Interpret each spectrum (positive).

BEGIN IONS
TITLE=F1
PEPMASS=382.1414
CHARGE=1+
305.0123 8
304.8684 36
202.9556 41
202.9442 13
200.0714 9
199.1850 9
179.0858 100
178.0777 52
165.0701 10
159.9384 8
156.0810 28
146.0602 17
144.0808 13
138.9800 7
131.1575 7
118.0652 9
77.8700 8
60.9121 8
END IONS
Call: C23H21NNaO3+; most likely C23H21NO3 as [M+Na]+. No structure assigned. Class: Fluorenes. Another ion of the same compound would help confirm this. Estimated probability 0.90. tR 569 s. Collision energy 55.
Peak formulas, by exact mass: m/z 118.0652 C8H8N+; m/z 144.0808 C10H10N+; m/z 146.0602 C9H8NO+; m/z 156.0810 C11H10N+; m/z 165.0701 C13H9+; m/z 178.0777 C14H10+•; m/z 179.0858 C14H11+; m/z 200.0714 C12H10NO2+ (loss of C11H11NaO)

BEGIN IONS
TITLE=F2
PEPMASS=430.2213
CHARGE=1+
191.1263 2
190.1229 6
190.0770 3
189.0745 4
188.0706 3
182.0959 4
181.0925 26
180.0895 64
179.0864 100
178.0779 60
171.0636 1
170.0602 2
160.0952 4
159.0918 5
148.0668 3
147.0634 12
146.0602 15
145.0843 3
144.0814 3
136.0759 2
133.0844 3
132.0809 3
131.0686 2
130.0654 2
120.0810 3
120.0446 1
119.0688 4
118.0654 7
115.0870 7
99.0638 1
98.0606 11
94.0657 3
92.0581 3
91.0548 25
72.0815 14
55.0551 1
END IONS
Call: Fragments with one fitting formula: 118.0654 C8H8N+, 115.0870 C5H11N2O+, 98.0606 C5H8NO+, 91.0548 C7H7+, 72.0815 C4H10N+. tR 569 s. Collision energy 55.

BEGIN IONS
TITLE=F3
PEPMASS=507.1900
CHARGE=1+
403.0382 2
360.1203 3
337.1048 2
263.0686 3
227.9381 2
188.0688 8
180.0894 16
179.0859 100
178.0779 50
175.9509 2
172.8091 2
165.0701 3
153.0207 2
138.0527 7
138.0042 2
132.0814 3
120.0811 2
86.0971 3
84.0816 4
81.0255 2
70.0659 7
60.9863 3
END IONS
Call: [M+Na]+ of C29H28N2O5; a weak lead is O=C(NC(Cc1ccccc1)C(=O)N1CCCC1C(=O)O)OCC1c2ccccc2-c2ccccc21 or something close to it. Class: Carboxylic acids and derivatives. Another ion of the same compound would help confirm this. Estimated probability 0.66. tR 570 s. Collision energy 55.
Peak formulas, by exact mass: m/z 70.0659 C4H8N+; m/z 138.0527 C5H9NNaO2+; m/z 178.0779 C14H10+•; m/z 179.0859 C14H11+; m/z 188.0688 C9H11NNaO2+

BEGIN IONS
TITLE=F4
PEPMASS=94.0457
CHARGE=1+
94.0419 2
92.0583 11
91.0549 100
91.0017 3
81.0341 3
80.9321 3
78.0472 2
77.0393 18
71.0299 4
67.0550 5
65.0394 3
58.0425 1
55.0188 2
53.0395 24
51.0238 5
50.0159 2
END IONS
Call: No confident match or formula. tR 571 s. Collision energy 55.

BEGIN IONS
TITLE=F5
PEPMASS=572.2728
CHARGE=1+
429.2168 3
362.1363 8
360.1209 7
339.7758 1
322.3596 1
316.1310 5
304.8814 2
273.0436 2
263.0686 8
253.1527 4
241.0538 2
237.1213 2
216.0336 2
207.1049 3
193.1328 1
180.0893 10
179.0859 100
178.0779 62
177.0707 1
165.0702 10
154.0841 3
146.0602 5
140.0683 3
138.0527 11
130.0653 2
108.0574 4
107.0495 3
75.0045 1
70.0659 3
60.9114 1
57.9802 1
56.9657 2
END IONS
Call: C31H39N3NaO6+; most likely C31H39N3O6 as [M+Na]+. No structure assigned. Another ion of the same compound would help confirm this. Estimated probability 0.78. tR 572 s. Collision energy 55.
Peak formulas, by exact mass: m/z 138.0527 C5H9NNaO2+; m/z 146.0602 C9H8NO+; m/z 165.0702 C13H9+; m/z 178.0779 C14H10+•; m/z 179.0859 C14H11+; m/z 253.1527 C11H22N2NaO3+; m/z 263.0686 C15H12NaO3+; m/z 316.1310 C16H18N3O4+; m/z 360.1209 C17H18N3O6+; m/z 362.1363 C17H20N3O6+

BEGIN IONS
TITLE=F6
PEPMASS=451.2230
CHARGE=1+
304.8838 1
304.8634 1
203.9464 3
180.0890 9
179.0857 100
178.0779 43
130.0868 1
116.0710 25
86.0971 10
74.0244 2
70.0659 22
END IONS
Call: [M+H]+ of C26H30N2O5; a weak lead is CC(C)CC(NC(=O)OCC1c2ccccc2-c2ccccc21)C(=O)N1CCCC1C(=O)O or something close to it. Estimated probability 0.51. tR 572 s. Collision energy 55.
Structure candidates for C26H30N2O5 [M+H]+, most likely first: 0.08 CC(C)CC(NC(=O)OCC1c2ccccc2-c2ccccc21)C(=O)N1CCCC1C(=O)O; 0.04 CCC(C)C(NC(=O)OCC1c2ccccc2-c2ccccc21)C(=O)N1CCCC1C(=O)O; 0.88 not listed
Peak formulas, by exact mass: m/z 70.0659 C4H8N+; m/z 86.0971 C5H12N+; m/z 116.0710 C5H10NO2+; m/z 178.0779 C14H10+•; m/z 179.0857 C14H11+

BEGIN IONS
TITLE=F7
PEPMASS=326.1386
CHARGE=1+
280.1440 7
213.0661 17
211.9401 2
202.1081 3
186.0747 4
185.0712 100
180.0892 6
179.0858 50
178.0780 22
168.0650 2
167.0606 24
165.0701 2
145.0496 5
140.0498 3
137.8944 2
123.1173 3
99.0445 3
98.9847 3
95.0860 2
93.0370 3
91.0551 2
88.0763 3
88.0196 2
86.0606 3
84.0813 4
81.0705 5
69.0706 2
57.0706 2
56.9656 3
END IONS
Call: Ion formula probably C19H20NO4+. Another ion of the same compound would help confirm this. Much of the strong signal is not assigned to this ion. tR 573 s. Collision energy 55.

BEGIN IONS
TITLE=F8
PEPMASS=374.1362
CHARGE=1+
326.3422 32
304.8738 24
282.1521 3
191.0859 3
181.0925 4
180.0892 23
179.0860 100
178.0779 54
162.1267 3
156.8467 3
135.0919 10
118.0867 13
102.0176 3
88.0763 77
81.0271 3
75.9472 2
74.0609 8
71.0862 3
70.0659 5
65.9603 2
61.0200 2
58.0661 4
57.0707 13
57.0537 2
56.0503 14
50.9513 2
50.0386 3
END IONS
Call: C21H21NNaO4+; most likely C21H21NO4 as [M+Na]+. No structure assigned. Class: Fluorenes. Another ion of the same compound would help confirm this. Estimated probability 0.82. tR 573 s. Collision energy 55.
Peak formulas, by exact mass: m/z 56.0503 C3H6N+; m/z 57.0707 C4H9+; m/z 58.0661 C3H8N+; m/z 70.0659 C4H8N+; m/z 74.0609 C3H8NO+; m/z 88.0763 C4H10NO+; m/z 118.0867 C5H12NO2+; m/z 178.0779 C14H10+•; m/z 179.0860 C14H11+ (loss of C7H10NNaO4)

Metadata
Species: Bacteroides fragilis
Mass spectrometer: Thermo Q-Exactive HF
Preparation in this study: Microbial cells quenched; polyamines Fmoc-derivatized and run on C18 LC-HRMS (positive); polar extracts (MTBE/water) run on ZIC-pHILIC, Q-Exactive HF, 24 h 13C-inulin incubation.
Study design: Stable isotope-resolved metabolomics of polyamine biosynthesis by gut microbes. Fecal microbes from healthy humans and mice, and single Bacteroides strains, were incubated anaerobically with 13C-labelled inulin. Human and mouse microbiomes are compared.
Method: Fmoc-derivatization-LC-HRMS
Strain: ATCC 25285
Time: 24 h
Material: microbial cells
Treatment: 13C-labelled inulin tracer
Study: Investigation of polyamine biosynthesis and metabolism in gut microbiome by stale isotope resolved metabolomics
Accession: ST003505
